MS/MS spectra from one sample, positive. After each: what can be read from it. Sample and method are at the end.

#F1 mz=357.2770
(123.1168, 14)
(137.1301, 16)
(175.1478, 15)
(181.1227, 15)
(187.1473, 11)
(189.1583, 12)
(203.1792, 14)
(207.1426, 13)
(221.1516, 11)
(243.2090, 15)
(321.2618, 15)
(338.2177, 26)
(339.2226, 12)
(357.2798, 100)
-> Peaks explained: 243.2090 C18H27+, 181.1227 C11H17O2+, 175.1478 C13H19+, 123.1168 C9H15+. Tentative composition C24H37O2+. Elutes at 4.1 min.

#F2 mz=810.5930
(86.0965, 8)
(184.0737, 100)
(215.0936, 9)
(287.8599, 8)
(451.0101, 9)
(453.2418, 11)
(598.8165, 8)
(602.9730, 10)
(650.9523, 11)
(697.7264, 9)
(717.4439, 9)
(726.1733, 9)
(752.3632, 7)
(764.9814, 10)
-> Fragment formulas: 453.2418 C24H38O6P+, 86.0965 C5H12N+. A weak lead: PC 38:4, C46H84NO8P, [M+H]+. Confidence 0.58. Elutes at 4.3 min.

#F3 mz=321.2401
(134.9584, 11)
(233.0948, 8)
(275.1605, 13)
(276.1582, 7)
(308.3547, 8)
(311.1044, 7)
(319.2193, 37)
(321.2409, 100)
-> Tentative composition C20H33O3+. This scan alone may not settle the call. Elutes at 4.8 min.

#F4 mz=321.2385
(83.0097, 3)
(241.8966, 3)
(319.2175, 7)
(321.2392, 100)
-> Ion formula C18H34NaO3+; adduct and structure open. This ion alone may not settle the call. Elutes at 4.8 min.

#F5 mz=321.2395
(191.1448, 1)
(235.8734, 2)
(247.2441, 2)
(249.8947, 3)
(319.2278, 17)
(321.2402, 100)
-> Tentative composition C20H33O3+. This scan alone may not settle the call. Elutes at 4.8 min.

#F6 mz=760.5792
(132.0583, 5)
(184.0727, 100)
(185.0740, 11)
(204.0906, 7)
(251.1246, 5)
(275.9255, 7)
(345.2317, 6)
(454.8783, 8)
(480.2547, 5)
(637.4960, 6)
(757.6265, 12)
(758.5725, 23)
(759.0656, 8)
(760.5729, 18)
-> A weak lead: PC 34:2, C42H80NO8P, [M+H]+. The selected precursor is its M+2 isotope peak. Confidence 0.61. Elutes at 4.8 min.

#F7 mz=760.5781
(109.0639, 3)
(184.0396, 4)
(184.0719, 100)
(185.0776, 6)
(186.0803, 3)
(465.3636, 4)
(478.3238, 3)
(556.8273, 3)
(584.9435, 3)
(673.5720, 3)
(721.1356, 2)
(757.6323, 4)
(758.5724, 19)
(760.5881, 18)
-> Ion C42H83NO8P+, likely [M+H]+ of C42H82NO8P; structure open. Likely class: Glycerophospholipids. This scan alone may not settle the call. Confidence 0.88. Elutes at 4.9 min.

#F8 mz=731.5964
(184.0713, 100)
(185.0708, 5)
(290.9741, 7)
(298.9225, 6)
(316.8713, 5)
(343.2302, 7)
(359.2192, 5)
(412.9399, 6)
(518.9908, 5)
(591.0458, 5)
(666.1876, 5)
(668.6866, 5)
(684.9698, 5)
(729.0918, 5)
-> A weak lead: SM 36:2;O2, C41H81N2O6P, [M+H]+. The selected precursor is its M+2 isotope peak. Confidence 0.64. Elutes at 4.9 min.

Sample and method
Organism: Homo sapiens
Acquired on: maXis
Preparation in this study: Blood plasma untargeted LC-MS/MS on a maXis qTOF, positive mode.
Clinical group: after antibiotics
Time: 480 min after dosing
Method: LC-MS/MS positive mode maXis
Material: blood plasma
Treatment: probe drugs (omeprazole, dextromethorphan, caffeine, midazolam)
Title: INN - Drug Metabolism Blood
Keywords: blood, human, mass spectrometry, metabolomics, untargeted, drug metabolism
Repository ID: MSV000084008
